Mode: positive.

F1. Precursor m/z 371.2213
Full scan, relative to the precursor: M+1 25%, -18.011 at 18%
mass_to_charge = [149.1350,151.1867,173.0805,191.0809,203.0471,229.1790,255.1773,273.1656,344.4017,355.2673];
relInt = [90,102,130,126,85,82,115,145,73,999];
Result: Best ion formula, uncertain: C23H31O4+. Some main peaks are unassigned, so the spectrum may be mixed. Observed at 5055 s. Collision energy 35.

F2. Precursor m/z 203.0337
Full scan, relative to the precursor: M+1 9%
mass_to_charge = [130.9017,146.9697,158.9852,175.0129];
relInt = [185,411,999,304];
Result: Likely inorganic or metal-containing ion. Observed at 5229 s. Collision energy 35.

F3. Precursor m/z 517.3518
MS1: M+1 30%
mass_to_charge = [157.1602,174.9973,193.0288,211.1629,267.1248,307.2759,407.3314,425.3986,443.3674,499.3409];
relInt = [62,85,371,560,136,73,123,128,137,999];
annotation = ["","","","","","","C29H43O+","","","C31H47O5+ (H2O lost)"]
Result: Best ion formula, uncertain: C31H49O6+. Observed at 5079 s. Collision energy 35.

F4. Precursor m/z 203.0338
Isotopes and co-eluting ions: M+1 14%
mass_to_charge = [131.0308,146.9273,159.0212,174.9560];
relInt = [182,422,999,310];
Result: Best ion formula, uncertain: C11H7O4+. This scan alone may not settle the call. Some main peaks are unassigned, so the spectrum may be mixed. Observed at 5225 s. Collision energy 35.

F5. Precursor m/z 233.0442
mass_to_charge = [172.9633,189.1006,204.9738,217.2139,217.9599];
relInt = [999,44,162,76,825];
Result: Likely inorganic or metal-containing ion. Observed at 5175 s. Collision energy 35.

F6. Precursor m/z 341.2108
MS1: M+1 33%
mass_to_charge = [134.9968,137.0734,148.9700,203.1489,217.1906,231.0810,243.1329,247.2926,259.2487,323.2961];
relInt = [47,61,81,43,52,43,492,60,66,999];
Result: Best ion formula, uncertain: C22H29O3+. This scan alone may not settle the call. Some main peaks are unassigned, so the spectrum may be mixed. Observed at 5077 s. Collision energy 35.

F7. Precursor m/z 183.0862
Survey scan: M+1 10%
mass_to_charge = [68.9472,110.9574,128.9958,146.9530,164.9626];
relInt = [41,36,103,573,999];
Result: Best ion formula, uncertain: C6H15O6+. Some main peaks are unassigned, so the spectrum may be mixed. Observed at 5185 s. Collision energy 35.

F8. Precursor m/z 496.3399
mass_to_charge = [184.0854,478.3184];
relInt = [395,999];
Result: Best ion formula, uncertain: C24H51NO7P+. Some main peaks are unassigned, so the spectrum may be mixed. Observed at 5207 s. Collision energy 35.

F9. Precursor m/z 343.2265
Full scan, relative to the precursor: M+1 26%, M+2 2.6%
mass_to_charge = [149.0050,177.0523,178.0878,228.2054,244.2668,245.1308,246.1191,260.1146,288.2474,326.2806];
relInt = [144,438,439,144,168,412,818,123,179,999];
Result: Best ion formula, uncertain: C22H31O3+. This scan alone may not settle the call. Some main peaks are unassigned, so the spectrum may be mixed. Observed at 5062 s. Collision energy 35.

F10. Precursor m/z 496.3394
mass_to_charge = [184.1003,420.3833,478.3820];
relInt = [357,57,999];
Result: Best ion formula, uncertain: C24H51NO7P+. Some main peaks are unassigned, so the spectrum may be mixed. Observed at 5211 s. Collision energy 35.

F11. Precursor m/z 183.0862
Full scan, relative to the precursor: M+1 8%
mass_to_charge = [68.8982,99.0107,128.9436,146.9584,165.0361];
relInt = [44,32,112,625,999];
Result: Best ion formula, uncertain: C6H15O6+. Some main peaks are unassigned, so the spectrum may be mixed. Observed at 5295 s. Collision energy 35.

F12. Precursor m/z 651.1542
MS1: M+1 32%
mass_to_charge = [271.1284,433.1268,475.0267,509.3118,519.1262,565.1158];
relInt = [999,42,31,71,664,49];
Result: Formula candidates: C23H32N4O16P+ (81% of fragment height). Observed at 5054 s. Collision energy 35.

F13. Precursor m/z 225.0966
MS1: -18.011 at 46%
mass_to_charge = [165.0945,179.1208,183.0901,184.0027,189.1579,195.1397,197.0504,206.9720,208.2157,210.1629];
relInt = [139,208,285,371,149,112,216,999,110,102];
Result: No confident match or formula. Observed at 5031 s. Collision energy 35.

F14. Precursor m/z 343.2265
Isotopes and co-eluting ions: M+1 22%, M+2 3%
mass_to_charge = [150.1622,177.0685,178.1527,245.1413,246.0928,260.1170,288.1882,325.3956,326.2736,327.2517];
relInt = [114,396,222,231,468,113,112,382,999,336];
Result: Best ion formula, uncertain: C22H31O3+. This scan alone may not settle the call. Some main peaks are unassigned, so the spectrum may be mixed. Observed at 5096 s. Collision energy 35.

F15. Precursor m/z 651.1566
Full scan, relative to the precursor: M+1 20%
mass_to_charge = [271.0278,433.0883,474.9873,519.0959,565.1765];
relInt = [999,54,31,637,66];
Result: Formula candidates: C21H37N2O17P2+ (96% of fragment height). Observed at 5250 s. Collision energy 35.

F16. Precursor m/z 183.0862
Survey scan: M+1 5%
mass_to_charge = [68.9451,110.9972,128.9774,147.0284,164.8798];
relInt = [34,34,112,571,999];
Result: Best ion formula, uncertain: C6H15O6+. Some main peaks are unassigned, so the spectrum may be mixed. Observed at 5188 s. Collision energy 35.

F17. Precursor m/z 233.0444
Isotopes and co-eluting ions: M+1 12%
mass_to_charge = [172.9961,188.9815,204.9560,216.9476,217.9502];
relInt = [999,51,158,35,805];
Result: Likely inorganic or metal-containing ion. This scan alone may not settle the call. Observed at 5179 s. Collision energy 35.

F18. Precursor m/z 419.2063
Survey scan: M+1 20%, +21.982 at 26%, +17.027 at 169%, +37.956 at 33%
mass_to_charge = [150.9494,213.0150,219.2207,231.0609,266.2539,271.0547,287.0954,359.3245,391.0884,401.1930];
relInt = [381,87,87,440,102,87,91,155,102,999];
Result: Best ion formula, uncertain: C23H31O7+. Some main peaks are unassigned, so the spectrum may be mixed. Observed at 5308 s. Collision energy 35.

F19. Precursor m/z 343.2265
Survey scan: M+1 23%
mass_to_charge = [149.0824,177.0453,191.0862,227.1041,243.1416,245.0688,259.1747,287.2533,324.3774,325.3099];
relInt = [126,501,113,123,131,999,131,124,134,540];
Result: Best ion formula, uncertain: C22H31O3+. This scan alone may not settle the call. Some main peaks are unassigned, so the spectrum may be mixed. Observed at 5091 s. Collision energy 35.

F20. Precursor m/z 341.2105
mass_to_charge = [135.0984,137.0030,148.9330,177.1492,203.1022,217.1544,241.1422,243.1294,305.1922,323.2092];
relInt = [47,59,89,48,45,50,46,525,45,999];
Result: Best ion formula, uncertain: C22H29O3+. This scan alone may not settle the call. Some main peaks are unassigned, so the spectrum may be mixed. Observed at 5080 s. Collision energy 35.

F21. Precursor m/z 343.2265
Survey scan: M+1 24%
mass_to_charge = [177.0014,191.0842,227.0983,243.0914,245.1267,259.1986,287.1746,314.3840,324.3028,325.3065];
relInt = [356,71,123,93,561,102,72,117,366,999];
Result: Best ion formula, uncertain: C22H31O3+. This scan alone may not settle the call. Some main peaks are unassigned, so the spectrum may be mixed. Observed at 5058 s. Collision energy 35.

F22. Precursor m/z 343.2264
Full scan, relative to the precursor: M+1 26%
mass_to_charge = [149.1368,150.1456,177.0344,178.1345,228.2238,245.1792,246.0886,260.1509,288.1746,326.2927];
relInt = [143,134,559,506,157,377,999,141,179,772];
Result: Best ion formula, uncertain: C22H31O3+. Some main peaks are unassigned, so the spectrum may be mixed. Observed at 5068 s. Collision energy 35.

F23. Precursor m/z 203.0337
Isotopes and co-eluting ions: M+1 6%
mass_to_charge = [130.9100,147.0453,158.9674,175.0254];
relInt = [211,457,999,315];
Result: Likely inorganic or metal-containing ion. This scan alone may not settle the call. Observed at 5259 s. Collision energy 35.

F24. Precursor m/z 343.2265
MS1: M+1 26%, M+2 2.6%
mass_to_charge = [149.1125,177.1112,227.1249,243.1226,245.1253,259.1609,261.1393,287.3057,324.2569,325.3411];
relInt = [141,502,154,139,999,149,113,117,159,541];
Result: Best ion formula, uncertain: C22H31O3+. This scan alone may not settle the call. Some main peaks are unassigned, so the spectrum may be mixed. Observed at 5062 s. Collision energy 35.

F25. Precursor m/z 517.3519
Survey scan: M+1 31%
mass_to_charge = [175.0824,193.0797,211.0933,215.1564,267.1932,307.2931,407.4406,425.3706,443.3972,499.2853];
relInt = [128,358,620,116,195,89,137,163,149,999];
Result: Best ion formula, uncertain: C31H49O6+. This scan alone may not settle the call. Some main peaks are unassigned, so the spectrum may be mixed. Observed at 5073 s. Collision energy 35.

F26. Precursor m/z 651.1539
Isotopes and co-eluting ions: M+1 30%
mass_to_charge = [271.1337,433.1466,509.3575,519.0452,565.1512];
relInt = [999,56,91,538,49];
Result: Formula candidates: C23H32N4O16P+ (77% of fragment height). Observed at 5024 s. Collision energy 35.

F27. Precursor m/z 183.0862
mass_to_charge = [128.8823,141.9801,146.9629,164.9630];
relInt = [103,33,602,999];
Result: Best ion formula, uncertain: C6H15O6+. Some main peaks are unassigned, so the spectrum may be mixed. Observed at 5012 s. Collision energy 35.

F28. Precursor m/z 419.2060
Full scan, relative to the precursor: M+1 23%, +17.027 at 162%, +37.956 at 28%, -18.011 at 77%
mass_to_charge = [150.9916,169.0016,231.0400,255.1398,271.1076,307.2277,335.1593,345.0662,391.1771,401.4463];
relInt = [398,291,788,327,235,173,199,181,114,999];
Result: Best ion formula, uncertain: C23H31O7+. Some main peaks are unassigned, so the spectrum may be mixed. Observed at 5305 s. Collision energy 35.

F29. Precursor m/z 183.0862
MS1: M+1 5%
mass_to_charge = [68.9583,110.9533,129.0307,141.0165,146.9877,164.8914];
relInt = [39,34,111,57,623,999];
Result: Best ion formula, uncertain: C6H15O6+. Some main peaks are unassigned, so the spectrum may be mixed. Observed at 5036 s. Collision energy 35.

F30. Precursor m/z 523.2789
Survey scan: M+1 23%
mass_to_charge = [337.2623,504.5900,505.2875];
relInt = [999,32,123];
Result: Formula candidates: C22H43N4O8S+ (61% of fragment height). Observed at 5189 s. Collision energy 35.

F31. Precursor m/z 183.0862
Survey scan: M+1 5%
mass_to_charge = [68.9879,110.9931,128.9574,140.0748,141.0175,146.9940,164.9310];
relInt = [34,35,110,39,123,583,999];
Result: Best ion formula, uncertain: C6H15O6+. Some main peaks are unassigned, so the spectrum may be mixed. Observed at 5040 s. Collision energy 35.

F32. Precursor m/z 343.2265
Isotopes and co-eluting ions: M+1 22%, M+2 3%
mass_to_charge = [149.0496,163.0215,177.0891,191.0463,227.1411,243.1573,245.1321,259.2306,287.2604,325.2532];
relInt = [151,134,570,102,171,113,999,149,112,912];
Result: Best ion formula, uncertain: C22H31O3+. Some main peaks are unassigned, so the spectrum may be mixed. Observed at 5096 s. Collision energy 35.

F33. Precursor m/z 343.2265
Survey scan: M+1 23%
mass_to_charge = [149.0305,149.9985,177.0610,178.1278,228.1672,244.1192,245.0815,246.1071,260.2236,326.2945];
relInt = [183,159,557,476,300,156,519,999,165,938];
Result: Best ion formula, uncertain: C22H31O3+. This scan alone may not settle the call. Some main peaks are unassigned, so the spectrum may be mixed. Observed at 5091 s. Collision energy 35.

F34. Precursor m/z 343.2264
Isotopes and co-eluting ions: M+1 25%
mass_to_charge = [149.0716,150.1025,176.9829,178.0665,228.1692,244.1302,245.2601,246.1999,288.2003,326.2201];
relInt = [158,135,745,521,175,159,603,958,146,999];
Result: Best ion formula, uncertain: C22H31O3+. Some main peaks are unassigned, so the spectrum may be mixed. Observed at 5066 s. Collision energy 35.

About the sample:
Listed for the study as a whole: Petroselinum crispum, blank sample
Instrument: LTQ-FT (Thermo Fisher Scientific)
Sample: cultivar: Paramount; tissue: shoot; organism: Petroselinum crispum; treatment: greenhouse grown, 15N labeled
Project: LC-MS analysis of parsley
